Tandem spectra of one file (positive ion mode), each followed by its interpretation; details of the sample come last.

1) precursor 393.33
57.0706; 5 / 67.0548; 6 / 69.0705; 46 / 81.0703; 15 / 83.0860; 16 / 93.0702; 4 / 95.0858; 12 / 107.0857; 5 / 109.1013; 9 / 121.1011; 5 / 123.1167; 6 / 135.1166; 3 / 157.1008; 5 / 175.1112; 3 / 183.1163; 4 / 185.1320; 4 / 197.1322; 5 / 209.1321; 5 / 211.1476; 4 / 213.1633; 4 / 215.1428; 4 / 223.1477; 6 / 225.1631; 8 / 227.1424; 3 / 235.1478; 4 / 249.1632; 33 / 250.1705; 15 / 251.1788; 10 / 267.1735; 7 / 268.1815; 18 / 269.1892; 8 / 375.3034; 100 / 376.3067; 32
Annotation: Fragments with one fitting formula: 123.1167 C9H15+, 109.1013 C8H13+, 95.0858 C7H11+. Formula: undetermined. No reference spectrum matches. Retention time: 57.5 min.

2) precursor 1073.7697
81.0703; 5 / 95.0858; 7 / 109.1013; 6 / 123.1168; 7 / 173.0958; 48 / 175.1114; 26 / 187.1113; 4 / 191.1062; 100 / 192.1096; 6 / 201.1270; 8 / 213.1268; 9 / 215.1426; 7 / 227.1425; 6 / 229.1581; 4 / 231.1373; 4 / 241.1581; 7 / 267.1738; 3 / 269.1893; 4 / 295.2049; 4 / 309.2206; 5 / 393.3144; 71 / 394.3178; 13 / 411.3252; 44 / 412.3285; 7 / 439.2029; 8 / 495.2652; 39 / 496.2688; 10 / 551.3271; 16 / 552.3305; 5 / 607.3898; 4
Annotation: Fragments with one fitting formula: 123.1168 C9H15+, 109.1013 C8H13+, 95.0858 C7H11+. Formula: undetermined. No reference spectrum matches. Retention time: 57.6 min.

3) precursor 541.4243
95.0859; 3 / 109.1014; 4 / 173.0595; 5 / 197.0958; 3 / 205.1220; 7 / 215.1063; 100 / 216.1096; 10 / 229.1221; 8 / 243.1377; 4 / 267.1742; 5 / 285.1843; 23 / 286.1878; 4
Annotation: Formula: undetermined. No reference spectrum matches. Retention time: 57.6 min.

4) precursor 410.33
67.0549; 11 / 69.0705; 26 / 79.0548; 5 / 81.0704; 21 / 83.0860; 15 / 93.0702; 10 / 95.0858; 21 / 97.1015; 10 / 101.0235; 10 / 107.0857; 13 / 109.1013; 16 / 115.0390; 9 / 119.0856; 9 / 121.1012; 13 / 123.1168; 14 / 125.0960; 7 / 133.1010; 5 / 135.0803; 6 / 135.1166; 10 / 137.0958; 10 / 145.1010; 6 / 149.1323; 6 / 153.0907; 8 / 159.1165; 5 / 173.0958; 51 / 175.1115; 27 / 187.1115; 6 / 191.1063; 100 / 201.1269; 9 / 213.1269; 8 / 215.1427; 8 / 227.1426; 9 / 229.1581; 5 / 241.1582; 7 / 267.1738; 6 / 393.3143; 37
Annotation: Fragments with one fitting formula: 159.1165 C12H15+, 149.1323 C11H17+, 145.1010 C11H13+, 137.0958 C9H13O+, 135.1166 C10H15+, 135.0803 C9H11O+, 133.1010 C10H13+, 125.0960 C8H13O+, 123.1168 C9H15+, 119.0856 C9H11+, 115.0390 C5H7O3+, 109.1013 C8H13+, 107.0857 C8H11+, 101.0235 C4H5O3+, 97.1015 C7H13+, 95.0858 C7H11+, 93.0702 C7H9+. Formula: undetermined. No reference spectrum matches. Retention time: 57.7 min.

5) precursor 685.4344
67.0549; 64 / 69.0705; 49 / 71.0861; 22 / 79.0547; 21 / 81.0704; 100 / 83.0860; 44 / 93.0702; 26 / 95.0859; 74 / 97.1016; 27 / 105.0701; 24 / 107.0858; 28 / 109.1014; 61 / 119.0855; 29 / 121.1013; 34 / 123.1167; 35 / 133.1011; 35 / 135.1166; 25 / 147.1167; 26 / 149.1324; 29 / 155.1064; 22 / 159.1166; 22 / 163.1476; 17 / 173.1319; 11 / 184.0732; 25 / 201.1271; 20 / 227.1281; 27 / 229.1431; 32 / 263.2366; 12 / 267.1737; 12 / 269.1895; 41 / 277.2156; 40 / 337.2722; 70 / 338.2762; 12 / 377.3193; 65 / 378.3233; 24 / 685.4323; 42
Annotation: Fragments with one fitting formula: 173.1319 C13H17+, 163.1476 C12H19+, 159.1166 C12H15+, 155.1064 C9H15O2+, 149.1324 C11H17+, 147.1167 C11H15+, 135.1166 C10H15+, 133.1011 C10H13+, 123.1167 C9H15+, 119.0855 C9H11+, 109.1014 C8H13+, 107.0858 C8H11+, 105.0701 C8H9+, 95.0859 C7H11+, 93.0702 C7H9+. Formula: undetermined. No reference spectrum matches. Retention time: 57.7 min.

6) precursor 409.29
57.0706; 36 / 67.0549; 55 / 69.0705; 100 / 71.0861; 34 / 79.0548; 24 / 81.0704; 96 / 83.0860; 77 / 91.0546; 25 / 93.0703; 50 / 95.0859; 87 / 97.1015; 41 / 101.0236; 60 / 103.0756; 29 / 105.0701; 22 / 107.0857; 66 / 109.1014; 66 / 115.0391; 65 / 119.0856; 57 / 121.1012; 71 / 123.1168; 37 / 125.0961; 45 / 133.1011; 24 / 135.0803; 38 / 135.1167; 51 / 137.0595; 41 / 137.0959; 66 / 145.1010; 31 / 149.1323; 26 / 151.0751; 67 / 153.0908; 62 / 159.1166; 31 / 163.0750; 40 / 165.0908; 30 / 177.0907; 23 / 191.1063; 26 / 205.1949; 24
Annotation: Fragments with one fitting formula: 165.0908 C10H13O2+, 159.1166 C12H15+, 153.0908 C9H13O2+, 151.0751 C9H11O2+, 149.1323 C11H17+, 145.1010 C11H13+, 137.0959 C9H13O+, 137.0595 C8H9O2+, 135.1167 C10H15+, 135.0803 C9H11O+, 133.1011 C10H13+, 125.0961 C8H13O+, 123.1168 C9H15+, 119.0856 C9H11+, 115.0391 C5H7O3+, 109.1014 C8H13+, 107.0857 C8H11+, 105.0701 C8H9+, 103.0756 C5H11O2+, 101.0236 C4H5O3+, 97.1015 C7H13+, 95.0859 C7H11+, 93.0703 C7H9+, 91.0546 C7H7+. Possible markers: 91.0546 (benzyl or tropylium). Formula: undetermined. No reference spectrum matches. Retention time: 57.7 min.

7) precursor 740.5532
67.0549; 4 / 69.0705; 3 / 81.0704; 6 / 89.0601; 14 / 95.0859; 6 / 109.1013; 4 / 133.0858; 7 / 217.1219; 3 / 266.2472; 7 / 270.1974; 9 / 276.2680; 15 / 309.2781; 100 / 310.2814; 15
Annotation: Fragments with one fitting formula: 133.0858 C6H13O3+, 95.0859 C7H11+. Formula: undetermined. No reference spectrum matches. Retention time: 57.8 min.

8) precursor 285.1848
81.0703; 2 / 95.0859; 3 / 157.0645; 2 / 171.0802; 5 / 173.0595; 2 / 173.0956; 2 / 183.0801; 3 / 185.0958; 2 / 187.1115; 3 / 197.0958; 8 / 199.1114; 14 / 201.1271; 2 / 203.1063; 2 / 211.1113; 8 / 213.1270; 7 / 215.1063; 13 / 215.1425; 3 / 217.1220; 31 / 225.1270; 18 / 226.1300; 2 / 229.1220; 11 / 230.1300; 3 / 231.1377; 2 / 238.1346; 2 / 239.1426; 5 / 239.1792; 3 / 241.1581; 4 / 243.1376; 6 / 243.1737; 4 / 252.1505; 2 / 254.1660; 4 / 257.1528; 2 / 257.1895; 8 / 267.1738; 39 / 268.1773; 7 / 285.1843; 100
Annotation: Fragments with one fitting formula: 95.0859 C7H11+, 81.0703 C6H9+. Formula: undetermined. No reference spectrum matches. Retention time: 57.8 min.

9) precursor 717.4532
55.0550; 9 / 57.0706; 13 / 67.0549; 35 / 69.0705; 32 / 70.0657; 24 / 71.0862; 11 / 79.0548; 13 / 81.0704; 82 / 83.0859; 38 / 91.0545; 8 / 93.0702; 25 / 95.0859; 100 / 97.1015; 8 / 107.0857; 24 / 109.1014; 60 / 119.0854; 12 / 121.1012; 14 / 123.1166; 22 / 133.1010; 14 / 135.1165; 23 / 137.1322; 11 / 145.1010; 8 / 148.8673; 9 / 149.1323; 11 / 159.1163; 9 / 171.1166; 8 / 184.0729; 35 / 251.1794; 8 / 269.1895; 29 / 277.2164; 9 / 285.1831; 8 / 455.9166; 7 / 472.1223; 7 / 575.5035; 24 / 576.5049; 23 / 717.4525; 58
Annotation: Fragments with one fitting formula: 171.1166 C13H15+, 159.1163 C12H15+, 149.1323 C11H17+, 145.1010 C11H13+, 137.1322 C10H17+, 135.1165 C10H15+, 133.1010 C10H13+, 123.1166 C9H15+, 119.0854 C9H11+, 109.1014 C8H13+, 107.0857 C8H11+, 97.1015 C7H13+, 95.0859 C7H11+, 93.0702 C7H9+, 91.0545 C7H7+. Formula: undetermined. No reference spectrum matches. Retention time: 57.9 min.

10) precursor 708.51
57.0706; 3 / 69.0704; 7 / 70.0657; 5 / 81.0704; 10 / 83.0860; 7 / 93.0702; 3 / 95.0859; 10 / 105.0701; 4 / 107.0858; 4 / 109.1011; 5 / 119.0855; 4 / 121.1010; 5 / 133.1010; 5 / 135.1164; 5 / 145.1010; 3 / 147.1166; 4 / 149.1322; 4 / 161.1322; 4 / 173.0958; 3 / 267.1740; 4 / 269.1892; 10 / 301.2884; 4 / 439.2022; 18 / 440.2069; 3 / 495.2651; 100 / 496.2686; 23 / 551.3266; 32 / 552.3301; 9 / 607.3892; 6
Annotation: Fragments with one fitting formula: 109.1011 C8H13+, 95.0859 C7H11+. Formula: undetermined. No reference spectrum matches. Retention time: 58.0 min.

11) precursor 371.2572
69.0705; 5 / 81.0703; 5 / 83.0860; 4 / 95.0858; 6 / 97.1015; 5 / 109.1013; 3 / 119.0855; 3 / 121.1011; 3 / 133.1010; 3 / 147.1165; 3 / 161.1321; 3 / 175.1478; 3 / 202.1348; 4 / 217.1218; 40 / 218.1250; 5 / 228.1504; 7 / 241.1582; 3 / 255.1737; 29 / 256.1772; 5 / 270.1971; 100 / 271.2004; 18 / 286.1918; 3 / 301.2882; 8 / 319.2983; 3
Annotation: Fragments with one fitting formula: 97.1015 C7H13+, 95.0858 C7H11+. Formula: undetermined. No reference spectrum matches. Retention time: 58.0 min.

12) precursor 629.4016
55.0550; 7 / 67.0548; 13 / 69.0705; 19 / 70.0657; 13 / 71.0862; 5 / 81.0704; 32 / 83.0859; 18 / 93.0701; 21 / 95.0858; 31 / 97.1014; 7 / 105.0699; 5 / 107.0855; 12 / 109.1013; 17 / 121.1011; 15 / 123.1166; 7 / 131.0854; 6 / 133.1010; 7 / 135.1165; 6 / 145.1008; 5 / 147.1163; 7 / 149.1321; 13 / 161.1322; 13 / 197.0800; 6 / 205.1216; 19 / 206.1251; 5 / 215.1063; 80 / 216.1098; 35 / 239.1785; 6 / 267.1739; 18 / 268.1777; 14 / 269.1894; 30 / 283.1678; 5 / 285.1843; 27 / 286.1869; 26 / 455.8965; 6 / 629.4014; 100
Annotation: Fragments with one fitting formula: 161.1322 C12H17+, 149.1321 C11H17+, 147.1163 C11H15+, 145.1008 C11H13+, 135.1165 C10H15+, 133.1010 C10H13+, 131.0854 C10H11+, 123.1166 C9H15+, 109.1013 C8H13+, 107.0855 C8H11+, 105.0699 C8H9+, 97.1014 C7H13+, 95.0858 C7H11+, 93.0701 C7H9+, 83.0859 C6H11+. Formula: undetermined. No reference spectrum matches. Retention time: 58.1 min.

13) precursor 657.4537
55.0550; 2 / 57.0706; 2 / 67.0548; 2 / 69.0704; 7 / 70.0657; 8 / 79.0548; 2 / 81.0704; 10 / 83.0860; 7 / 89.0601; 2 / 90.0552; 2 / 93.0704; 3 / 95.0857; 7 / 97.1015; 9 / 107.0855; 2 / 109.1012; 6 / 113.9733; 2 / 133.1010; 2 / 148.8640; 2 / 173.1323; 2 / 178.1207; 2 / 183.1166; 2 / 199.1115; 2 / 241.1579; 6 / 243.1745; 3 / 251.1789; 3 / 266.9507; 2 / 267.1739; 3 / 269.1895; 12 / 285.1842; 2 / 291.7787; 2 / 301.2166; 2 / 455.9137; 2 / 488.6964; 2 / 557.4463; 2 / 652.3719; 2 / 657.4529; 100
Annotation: Fragments with one fitting formula: 173.1323 C13H17+, 133.1010 C10H13+, 109.1012 C8H13+, 107.0855 C8H11+, 97.1015 C7H13+, 95.0857 C7H11+, 90.0552 C3H8NO2+, 89.0601 C4H9O2+. Possible markers: 89.0601 (polyethylene glycol unit). Formula: undetermined. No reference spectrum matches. Retention time: 58.1 min.

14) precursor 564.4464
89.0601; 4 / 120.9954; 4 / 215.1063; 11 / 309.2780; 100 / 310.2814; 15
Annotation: Formula: undetermined. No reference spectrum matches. Retention time: 58.1 min.

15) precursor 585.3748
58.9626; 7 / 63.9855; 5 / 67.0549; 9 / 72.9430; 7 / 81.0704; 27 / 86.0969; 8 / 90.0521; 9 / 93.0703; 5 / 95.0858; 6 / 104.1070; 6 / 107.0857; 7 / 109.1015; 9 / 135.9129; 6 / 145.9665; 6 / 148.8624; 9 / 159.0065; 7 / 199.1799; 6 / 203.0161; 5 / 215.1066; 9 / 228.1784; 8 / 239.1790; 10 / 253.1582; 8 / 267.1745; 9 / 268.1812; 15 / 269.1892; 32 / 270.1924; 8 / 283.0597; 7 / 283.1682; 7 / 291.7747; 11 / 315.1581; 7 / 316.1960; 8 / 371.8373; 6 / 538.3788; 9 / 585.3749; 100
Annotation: Fragments with one fitting formula: 109.1015 C8H13+, 107.0857 C8H11+, 104.1070 C5H14NO+, 95.0858 C7H11+. Possible markers: 104.1070 (choline). Formula: undetermined. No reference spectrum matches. Retention time: 58.2 min.

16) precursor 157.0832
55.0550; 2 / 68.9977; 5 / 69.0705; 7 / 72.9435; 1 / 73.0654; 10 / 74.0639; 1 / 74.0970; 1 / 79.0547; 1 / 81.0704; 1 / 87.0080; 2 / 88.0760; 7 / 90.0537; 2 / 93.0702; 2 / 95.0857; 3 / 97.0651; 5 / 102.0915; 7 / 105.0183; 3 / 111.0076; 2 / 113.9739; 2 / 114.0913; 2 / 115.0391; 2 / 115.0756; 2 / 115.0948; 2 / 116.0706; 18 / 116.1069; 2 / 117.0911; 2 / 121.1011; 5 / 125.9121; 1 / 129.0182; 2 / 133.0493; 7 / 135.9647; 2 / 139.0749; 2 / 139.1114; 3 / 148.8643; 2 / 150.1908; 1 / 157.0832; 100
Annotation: Fragments with one fitting formula: 117.0911 C6H13O2+, 116.0706 C5H10NO2+, 115.0756 C6H11O2+, 88.0760 C4H10NO+. Formula: undetermined. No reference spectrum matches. Retention time: 58.2 min.

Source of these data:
Source: Aspergillus wentii
Mass spectrometer: Q Exactive
Study design: Fungal artificial chromosome mass spectrometry (FAC-MS) study in which Aspergillus species extracts are used to detect metabolites from heterologously expressed biosynthetic gene clusters. Runs cover A. aculeatus, A. terreus and A. wentii, four each.
Dataset: FAC-MS A terreus
